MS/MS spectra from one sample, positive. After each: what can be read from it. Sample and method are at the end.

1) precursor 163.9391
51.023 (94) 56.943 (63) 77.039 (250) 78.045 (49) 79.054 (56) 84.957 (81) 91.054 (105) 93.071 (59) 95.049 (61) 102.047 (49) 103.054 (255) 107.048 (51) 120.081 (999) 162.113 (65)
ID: No confident match or formula. Elutes at 2.0 min.

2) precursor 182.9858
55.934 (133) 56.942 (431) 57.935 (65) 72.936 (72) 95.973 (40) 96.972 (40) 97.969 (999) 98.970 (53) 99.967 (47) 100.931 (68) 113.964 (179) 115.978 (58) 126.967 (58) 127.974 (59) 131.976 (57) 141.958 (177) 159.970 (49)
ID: Reads as inorganic or metal-containing ion. Confidence 0.80. Elutes at 2.5 min.

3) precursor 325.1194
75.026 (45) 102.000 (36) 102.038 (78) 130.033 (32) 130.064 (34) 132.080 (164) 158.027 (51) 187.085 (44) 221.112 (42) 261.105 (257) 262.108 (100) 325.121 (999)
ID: Tentative composition C15H21N2O4S+. A better scan would help confirm this. Confidence 0.70. Elutes at 4.2 min.
Peaks: 75.026: C3H7S+; 102.000: C3H4NOS+; 102.038: C4H8NS+; 130.033: C5H8NOS+; 130.064: C9H8N+; 132.080: C9H10N+; 158.027: C6H8NO2S+; 187.085: C11H11N2O+; 261.105: C14H17N2OS+; 325.121: C15H21N2O4S+ (precursor)

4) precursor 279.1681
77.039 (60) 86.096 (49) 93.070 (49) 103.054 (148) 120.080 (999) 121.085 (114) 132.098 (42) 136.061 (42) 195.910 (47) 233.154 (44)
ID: [M+H]+ of C15H22N2O3; a weak lead is 2-[[(2S)-2-amino-3-phenylpropanoyl]amino]hexanoic acid, CCCCC(NC(=O)C(N)Cc1ccccc1)C(=O)O or something close to it. Class: Carboxylic acids and derivatives. Confidence 0.52. Elutes at 4.3 min.
Peaks: 77.039: C6H5+; 86.096: C5H12N+; 93.070: C7H9+; 103.054: C8H7+; 120.080: C8H10N+

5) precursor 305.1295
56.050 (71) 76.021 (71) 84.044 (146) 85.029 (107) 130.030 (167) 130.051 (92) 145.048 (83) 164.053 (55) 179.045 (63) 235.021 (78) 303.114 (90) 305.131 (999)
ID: Tentative composition C16H21N2O2S+. A better scan would help confirm this. Elutes at 4.5 min.

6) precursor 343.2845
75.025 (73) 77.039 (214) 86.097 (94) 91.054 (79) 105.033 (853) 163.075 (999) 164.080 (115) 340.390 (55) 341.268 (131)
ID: Fragments with one fitting formula: 91.054 C7H7+, 77.039 C6H5+. Elutes at 9.4 min.

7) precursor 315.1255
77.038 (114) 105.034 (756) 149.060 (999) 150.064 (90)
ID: Fragments with one fitting formula: 77.038 C6H5+. Formula candidates: C11H23O10+ 0.37. Elutes at 10.6 min.

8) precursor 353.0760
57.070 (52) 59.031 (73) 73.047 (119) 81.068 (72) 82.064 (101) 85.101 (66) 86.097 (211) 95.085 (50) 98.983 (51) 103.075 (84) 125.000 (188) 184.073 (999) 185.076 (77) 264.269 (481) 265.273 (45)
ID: Fragments with one fitting formula: 86.097 C5H12N+, 85.101 C6H13+, 57.070 C4H9+. Elutes at 11.3 min.

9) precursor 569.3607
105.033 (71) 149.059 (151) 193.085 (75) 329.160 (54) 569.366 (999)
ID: Tentative composition C30H58KO5S+. This ion alone may not settle the call. Confidence 0.50. Elutes at 11.9 min.
Peaks: 105.033: C7H5O+; 149.059: C9H9O2+; 193.085: C11H13O3+; 569.366: C30H58KO5S+ (precursor)

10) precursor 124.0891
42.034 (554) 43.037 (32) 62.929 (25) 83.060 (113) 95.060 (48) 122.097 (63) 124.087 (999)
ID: Unknown. Elutes at 12.2 min.

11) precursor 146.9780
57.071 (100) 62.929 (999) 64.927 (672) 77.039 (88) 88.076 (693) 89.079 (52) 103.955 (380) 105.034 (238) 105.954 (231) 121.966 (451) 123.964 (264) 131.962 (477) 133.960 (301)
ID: Reads as inorganic or metal-containing ion. Confidence 0.80. Elutes at 12.3 min.

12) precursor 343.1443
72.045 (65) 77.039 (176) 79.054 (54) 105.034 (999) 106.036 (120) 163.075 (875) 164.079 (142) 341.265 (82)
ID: Fragments with one fitting formula: 79.054 C6H7+, 77.039 C6H5+. Formula candidates: C13H24N2NaO7+ 0.08. Elutes at 12.3 min.

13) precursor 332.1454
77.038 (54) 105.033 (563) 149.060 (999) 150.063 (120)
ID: Likely Diethylene glycol dibenzoate, O=C(OCCOCCOC(=O)c1ccccc1)c1ccccc1 or a close isomer (C18H18O5, [M+NH4]+). Confidence 0.88. Elutes at 12.4 min.
Peaks: 77.038: C6H5+; 105.033: C7H5O+; 149.060: C9H9O2+
Ranked candidates for C18H18O5 [M+NH4]+: Diethylene glycol dibenzoate, O=C(OCCOCCOC(=O)c1ccccc1)c1ccccc1: 48%; not listed: 52%

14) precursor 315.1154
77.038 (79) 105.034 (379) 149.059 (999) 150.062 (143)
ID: Fragments with one fitting formula: 77.038 C6H5+. Formula candidates: C13H19N2O7+ 0.13. Elutes at 13.0 min.

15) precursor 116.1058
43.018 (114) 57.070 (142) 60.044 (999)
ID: Tentative composition C6H14NO+. Confidence 0.79. Elutes at 13.2 min.
Peaks: 43.018: C2H3O+; 57.070: C4H9+; 60.044: C2H6NO+
Ranked candidates for C6H13NO [M+H]+: N-(2-Methylpropyl)acetamide, CC(=O)NCC(C)C: 11%; not listed: 89%

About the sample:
Source: Mus musculus
MS platform: impact II
Sample: method: reversed-phase C18, positive mode, Impact II QTOF
Study: Analysis of dietary 13C6 isotope tracing through untargeted metabolomics - Reversephasepositive part
Accession: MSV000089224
